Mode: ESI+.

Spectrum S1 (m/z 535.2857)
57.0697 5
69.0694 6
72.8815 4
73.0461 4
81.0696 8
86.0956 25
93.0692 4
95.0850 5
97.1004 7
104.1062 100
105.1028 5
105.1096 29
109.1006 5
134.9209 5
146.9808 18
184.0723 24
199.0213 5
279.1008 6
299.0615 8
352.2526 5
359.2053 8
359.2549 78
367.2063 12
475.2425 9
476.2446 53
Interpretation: Low-mass fragments fit 109.1006 C8H13+, 104.1062 C5H14NO+, 97.1004 C7H13+, 86.0956 C5H12N+, 81.0696 C6H9+, 69.0694 C5H9+. Possible markers: 104.1062 (choline). Eluted at 760 s.

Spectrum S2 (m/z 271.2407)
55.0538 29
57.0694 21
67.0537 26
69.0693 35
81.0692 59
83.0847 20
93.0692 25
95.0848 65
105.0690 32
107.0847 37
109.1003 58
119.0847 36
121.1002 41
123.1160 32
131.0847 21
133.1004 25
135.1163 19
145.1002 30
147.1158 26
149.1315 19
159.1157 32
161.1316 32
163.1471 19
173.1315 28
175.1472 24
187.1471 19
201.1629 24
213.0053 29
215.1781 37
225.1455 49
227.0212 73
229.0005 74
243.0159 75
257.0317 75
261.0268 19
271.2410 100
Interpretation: Tentative composition C20H31+. Eluted at 760 s.
Annotated peaks: 55.0538: C4H7+ | 57.0694: C4H9+ | 67.0537: C5H7+ | 69.0693: C5H9+ | 81.0692: C6H9+ | 83.0847: C6H11+ | 93.0692: C7H9+ | 95.0848: C7H11+ | 105.0690: C8H9+ | 107.0847: C8H11+ | 109.1003: C8H13+ | 119.0847: C9H11+ | 121.1002: C9H13+ | 123.1160: C9H15+ | 131.0847: C10H11+ | 133.1004: C10H13+ | 135.1163: C10H15+ | 145.1002: C11H13+ | 147.1158: C11H15+ | 149.1315: C11H17+ | 159.1157: C12H15+ | 161.1316: C12H17+ | 163.1471: C12H19+ | 173.1315: C13H17+ (loss of C7H14) | 175.1472: C13H19+ (loss of C7H12) | 187.1471: C14H19+ (loss of C6H12) | 201.1629: C15H21+ (loss of C5H10) | 215.1781: C16H23+ (loss of C4H8) | 271.2410: C20H31+ (precursor)

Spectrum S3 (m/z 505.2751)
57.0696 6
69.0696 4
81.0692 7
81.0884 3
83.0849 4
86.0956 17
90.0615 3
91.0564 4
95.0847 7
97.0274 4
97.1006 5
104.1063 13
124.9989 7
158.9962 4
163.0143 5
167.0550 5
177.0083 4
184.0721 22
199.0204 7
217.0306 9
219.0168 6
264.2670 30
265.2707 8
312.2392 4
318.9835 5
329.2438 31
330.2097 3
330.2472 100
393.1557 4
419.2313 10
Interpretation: Losses from the precursor: C6H8O6 to 329.2438. Low-mass fragments fit 167.0550 C6H7N4O2+, 104.1063 C5H14NO+, 95.0847 C7H11+, 86.0956 C5H12N+, 81.0692 C6H9+, 57.0696 C4H9+. Eluted at 760 s.

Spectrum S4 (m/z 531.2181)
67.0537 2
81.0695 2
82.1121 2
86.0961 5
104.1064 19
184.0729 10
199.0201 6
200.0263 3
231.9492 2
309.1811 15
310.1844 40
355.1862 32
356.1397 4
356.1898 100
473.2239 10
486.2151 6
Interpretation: Tentative composition C26H36NaO10+. A better scan would help confirm this. Some main peaks are unassigned, so the spectrum may be mixed. Eluted at 761 s.

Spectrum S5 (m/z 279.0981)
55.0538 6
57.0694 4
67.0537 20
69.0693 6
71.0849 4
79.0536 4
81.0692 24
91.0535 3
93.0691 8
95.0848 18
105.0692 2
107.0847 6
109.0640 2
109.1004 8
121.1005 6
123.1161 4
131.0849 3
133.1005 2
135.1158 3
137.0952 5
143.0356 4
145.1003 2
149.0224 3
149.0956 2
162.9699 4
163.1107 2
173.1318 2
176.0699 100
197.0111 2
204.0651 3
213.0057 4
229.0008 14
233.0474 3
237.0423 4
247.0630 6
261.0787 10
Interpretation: Low-mass fragments fit 121.1005 C9H13+, 109.1004 C8H13+, 107.0847 C8H11+, 95.0848 C7H11+, 93.0691 C7H9+, 81.0692 C6H9+, 69.0693 C5H9+, 67.0537 C5H7+, 55.0538 C4H7+. Eluted at 761 s.

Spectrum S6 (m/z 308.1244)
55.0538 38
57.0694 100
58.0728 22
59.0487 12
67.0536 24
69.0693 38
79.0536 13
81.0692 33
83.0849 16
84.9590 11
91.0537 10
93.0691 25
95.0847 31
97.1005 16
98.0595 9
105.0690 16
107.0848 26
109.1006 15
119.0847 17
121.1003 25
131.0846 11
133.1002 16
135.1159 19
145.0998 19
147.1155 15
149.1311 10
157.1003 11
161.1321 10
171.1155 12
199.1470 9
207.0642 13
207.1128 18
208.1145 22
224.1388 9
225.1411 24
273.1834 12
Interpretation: [M+Na]+ of C17H19NO3, probably Piperine, O=C(C=CC=Cc1ccc2c(c1)OCO2)N1CCCCC1. A better scan would help confirm this. Eluted at 761 s.
Chance of each structure for C17H19NO3 [M+Na]+: Piperine, O=C(C=CC=Cc1ccc2c(c1)OCO2)N1CCCCC1: 0.74 | other: 0.26
Annotated peaks: 55.0538: C4H7+ | 57.0694: C4H9+ | 59.0487: C3H7O+ | 67.0536: C5H7+ | 69.0693: C5H9+ | 79.0536: C6H7+ | 81.0692: C6H9+ | 83.0849: C6H11+ | 91.0537: C7H7+ benzyl/tropylium | 93.0691: C7H9+ | 95.0847: C7H11+ | 97.1005: C7H13+ | 98.0595: C5H8NO+ | 105.0690: C8H9+ | 107.0848: C8H11+ | 109.1006: C8H13+ | 119.0847: C9H11+ | 121.1003: C9H13+ | 131.0846: C10H11+ | 133.1002: C10H13+ | 135.1159: C10H15+ | 145.0998: C11H13+ | 147.1155: C11H15+ | 149.1311: C11H17+ | 157.1003: C12H13+ | 161.1321: C12H17+ | 171.1155: C13H15+ | 199.1470: C15H19+ | 207.0642: C12H10NNaO+• | 224.1388: C14H19NNa+ (loss of C3O3)

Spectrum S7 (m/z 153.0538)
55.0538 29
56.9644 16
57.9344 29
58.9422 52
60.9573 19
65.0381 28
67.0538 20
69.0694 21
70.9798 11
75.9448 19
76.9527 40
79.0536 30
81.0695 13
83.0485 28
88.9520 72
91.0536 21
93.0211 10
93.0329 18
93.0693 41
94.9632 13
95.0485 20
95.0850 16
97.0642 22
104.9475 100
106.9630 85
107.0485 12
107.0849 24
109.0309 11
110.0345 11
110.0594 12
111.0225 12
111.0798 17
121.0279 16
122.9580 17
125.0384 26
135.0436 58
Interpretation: C8H9O3+; most likely C8H8O3 as [M+H]+. No structure assigned. Eluted at 761 s.

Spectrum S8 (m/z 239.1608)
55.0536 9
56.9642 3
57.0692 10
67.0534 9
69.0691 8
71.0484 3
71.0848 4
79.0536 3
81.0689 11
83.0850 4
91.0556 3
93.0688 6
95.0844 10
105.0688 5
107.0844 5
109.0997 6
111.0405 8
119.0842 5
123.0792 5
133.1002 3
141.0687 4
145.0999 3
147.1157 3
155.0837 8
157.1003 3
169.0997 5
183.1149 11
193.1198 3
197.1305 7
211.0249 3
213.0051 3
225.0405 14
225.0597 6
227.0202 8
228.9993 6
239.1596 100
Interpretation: C12H24NaO3+; most likely C12H24O3 as [M+Na]+. No structure assigned. Eluted at 762 s.
Annotated peaks: 55.0536: C4H7+ | 57.0692: C4H9+ | 67.0534: C5H7+ | 69.0691: C5H9+ | 71.0484: C4H7O+ | 71.0848: C5H11+ | 79.0536: C6H7+ | 81.0689: C6H9+ | 83.0850: C6H11+ | 93.0688: C7H9+ | 95.0844: C7H11+ | 105.0688: C8H9+ | 107.0844: C8H11+ | 109.0997: C8H13+ | 111.0405: C4H8NaO2+ | 119.0842: C9H11+ | 123.0792: C8H11O+ | 133.1002: C10H13+ | 147.1157: C11H15+ (loss of CH9NaO3) | 239.1596: C12H24NaO3+ (precursor)

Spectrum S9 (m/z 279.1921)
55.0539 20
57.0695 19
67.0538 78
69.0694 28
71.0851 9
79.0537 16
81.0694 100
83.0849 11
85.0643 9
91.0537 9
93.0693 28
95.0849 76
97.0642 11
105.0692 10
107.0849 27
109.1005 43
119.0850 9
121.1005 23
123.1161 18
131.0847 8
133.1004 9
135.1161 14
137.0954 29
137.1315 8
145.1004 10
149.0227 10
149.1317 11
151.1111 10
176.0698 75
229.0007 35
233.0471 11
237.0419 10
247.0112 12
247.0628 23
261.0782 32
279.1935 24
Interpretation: Tentative composition C15H28NaO3+. Eluted at 762 s.
Annotated peaks: 55.0539: C4H7+ | 57.0695: C4H9+ | 67.0538: C5H7+ | 69.0694: C5H9+ | 71.0851: C5H11+ | 79.0537: C6H7+ | 81.0694: C6H9+ | 83.0849: C6H11+ | 85.0643: C5H9O+ | 91.0537: C7H7+ | 93.0693: C7H9+ | 95.0849: C7H11+ | 97.0642: C6H9O+ | 105.0692: C8H9+ | 107.0849: C8H11+ | 109.1005: C8H13+ | 119.0850: C9H11+ | 121.1005: C9H13+ | 123.1161: C9H15+ | 131.0847: C10H11+ | 133.1004: C10H13+ | 135.1161: C10H15+ | 137.0954: C9H13O+ | 137.1315: C10H17+ | 145.1004: C11H13+ | 149.1317: C11H17+ | 151.1111: C10H15O+ | 279.1935: C15H28NaO3+ (precursor)

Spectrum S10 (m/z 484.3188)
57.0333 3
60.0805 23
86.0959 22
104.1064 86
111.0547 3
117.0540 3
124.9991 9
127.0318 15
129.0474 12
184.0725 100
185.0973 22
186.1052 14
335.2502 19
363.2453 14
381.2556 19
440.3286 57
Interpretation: Losses from the precursor: CO2 to 440.3286. Low-mass fragments fit 104.1064 C5H14NO+, 86.0959 C5H12N+, 60.0805 C3H10N+. Possible markers: 104.1064 (choline). Eluted at 762 s.

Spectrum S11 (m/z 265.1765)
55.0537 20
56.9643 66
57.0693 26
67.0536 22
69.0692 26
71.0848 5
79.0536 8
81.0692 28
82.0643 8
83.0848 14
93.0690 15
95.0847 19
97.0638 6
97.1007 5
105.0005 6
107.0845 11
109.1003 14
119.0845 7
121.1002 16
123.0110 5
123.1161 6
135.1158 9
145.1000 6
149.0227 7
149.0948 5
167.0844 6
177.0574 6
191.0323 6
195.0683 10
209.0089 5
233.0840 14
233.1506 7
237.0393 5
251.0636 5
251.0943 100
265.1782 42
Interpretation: Low-mass fragments fit 123.1161 C9H15+, 109.1003 C8H13+, 97.1007 C7H13+, 97.0638 C6H9O+, 95.0847 C7H11+, 83.0848 C6H11+, 81.0692 C6H9+, 71.0848 C5H11+, 69.0692 C5H9+, 67.0536 C5H7+, 57.0693 C4H9+, 55.0537 C4H7+. Eluted at 762 s.

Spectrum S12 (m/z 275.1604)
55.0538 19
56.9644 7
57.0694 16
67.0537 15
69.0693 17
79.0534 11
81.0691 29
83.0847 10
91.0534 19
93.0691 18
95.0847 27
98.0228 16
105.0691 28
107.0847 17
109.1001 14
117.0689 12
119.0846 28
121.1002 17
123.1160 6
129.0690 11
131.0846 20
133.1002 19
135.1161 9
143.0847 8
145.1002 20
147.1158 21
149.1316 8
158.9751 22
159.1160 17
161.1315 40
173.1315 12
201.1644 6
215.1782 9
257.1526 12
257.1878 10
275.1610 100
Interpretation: C15H24NaO3+; most likely C15H24O3 as [M+Na]+. No structure assigned. Eluted at 763 s.
Annotated peaks: 55.0538: C4H7+ | 57.0694: C4H9+ | 67.0537: C5H7+ | 69.0693: C5H9+ | 79.0534: C6H7+ | 81.0691: C6H9+ | 83.0847: C6H11+ | 91.0534: C7H7+ | 93.0691: C7H9+ | 95.0847: C7H11+ | 105.0691: C8H9+ | 107.0847: C8H11+ | 109.1001: C8H13+ | 117.0689: C9H9+ | 119.0846: C9H11+ | 121.1002: C9H13+ | 123.1160: C9H15+ | 129.0690: C10H9+ | 131.0846: C10H11+ | 133.1002: C10H13+ | 135.1161: C10H15+ | 143.0847: C11H11+ | 145.1002: C11H13+ | 147.1158: C11H15+ | 149.1316: C11H17+ | 159.1160: C12H15+ | 161.1315: C12H17+ | 173.1315: C13H17+ | 275.1610: C15H24NaO3+ (precursor)

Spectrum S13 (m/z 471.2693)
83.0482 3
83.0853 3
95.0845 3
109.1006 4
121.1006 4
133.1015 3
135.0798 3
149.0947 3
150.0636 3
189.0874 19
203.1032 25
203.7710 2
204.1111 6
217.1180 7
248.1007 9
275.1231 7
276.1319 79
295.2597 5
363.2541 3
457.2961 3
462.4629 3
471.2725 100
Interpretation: Low-mass fragments fit 121.1006 C9H13+, 109.1006 C8H13+. Eluted at 763 s.

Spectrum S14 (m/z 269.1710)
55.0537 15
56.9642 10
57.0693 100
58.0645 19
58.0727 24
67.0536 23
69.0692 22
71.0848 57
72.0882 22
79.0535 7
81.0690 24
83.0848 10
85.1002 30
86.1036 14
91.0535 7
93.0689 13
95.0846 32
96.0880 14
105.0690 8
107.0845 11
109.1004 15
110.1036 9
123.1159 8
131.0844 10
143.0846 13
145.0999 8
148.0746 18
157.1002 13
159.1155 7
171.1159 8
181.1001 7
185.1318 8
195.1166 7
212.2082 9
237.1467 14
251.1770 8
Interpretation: Low-mass fragments fit 85.1002 C6H13+, 83.0848 C6H11+, 71.0848 C5H11+, 69.0692 C5H9+, 67.0536 C5H7+, 58.0645 C3H8N+, 57.0693 C4H9+, 55.0537 C4H7+. Eluted at 763 s.

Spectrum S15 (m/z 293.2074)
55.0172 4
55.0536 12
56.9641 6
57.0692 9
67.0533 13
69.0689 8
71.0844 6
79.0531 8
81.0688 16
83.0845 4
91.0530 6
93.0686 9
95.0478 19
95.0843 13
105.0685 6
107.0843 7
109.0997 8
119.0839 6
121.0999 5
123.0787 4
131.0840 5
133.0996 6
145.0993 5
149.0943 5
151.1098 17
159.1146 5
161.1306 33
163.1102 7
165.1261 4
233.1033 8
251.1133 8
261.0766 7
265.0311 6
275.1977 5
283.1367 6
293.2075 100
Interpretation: Tentative composition C18H29O3+. Eluted at 763 s.
Annotated peaks: 55.0172: C3H3O+ | 55.0536: C4H7+ | 57.0692: C4H9+ | 67.0533: C5H7+ | 69.0689: C5H9+ | 71.0844: C5H11+ | 79.0531: C6H7+ | 81.0688: C6H9+ | 83.0845: C6H11+ | 91.0530: C7H7+ | 93.0686: C7H9+ | 95.0478: C6H7O+ | 95.0843: C7H11+ | 105.0685: C8H9+ | 107.0843: C8H11+ | 109.0997: C8H13+ | 119.0839: C9H11+ | 121.0999: C9H13+ | 123.0787: C8H11O+ | 131.0840: C10H11+ | 133.0996: C10H13+ | 145.0993: C11H13+ | 149.0943: C10H13O+ | 151.1098: C10H15O+ | 159.1146: C12H15+ | 161.1306: C12H17+ | 163.1102: C11H15O+ | 165.1261: C11H17O+ | 275.1977: C18H27O2+ (loss of H2O) | 293.2075: C18H29O3+ (precursor)

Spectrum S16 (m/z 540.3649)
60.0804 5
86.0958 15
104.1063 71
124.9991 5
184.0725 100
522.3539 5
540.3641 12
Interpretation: C26H55NO8P+; most likely C26H54NO8P as [M+H]+. No structure assigned. Class: Glycerophospholipids. Eluted at 764 s.
Annotated peaks: 60.0804: C3H10N+ | 86.0958: C5H12N+ | 104.1063: C5H14NO+ | 124.9991: C2H6O4P+ | 184.0725: C5H15NO4P+ | 540.3641: C26H55NO8P+ (precursor)

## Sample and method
Source: Homo sapiens
Acquired on: Orbitrap Fusion Lumos
Study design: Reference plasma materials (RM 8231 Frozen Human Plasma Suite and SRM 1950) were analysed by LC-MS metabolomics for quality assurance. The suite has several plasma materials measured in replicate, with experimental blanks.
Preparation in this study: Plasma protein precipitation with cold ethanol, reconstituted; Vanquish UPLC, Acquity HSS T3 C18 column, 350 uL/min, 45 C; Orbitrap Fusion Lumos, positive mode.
Group: suite 1 material B
Material: plasma (NIST RM 8231 suite)
Extract: cold ethanol protein precipitation
Method: C18 HSS T3, positive mode
Project: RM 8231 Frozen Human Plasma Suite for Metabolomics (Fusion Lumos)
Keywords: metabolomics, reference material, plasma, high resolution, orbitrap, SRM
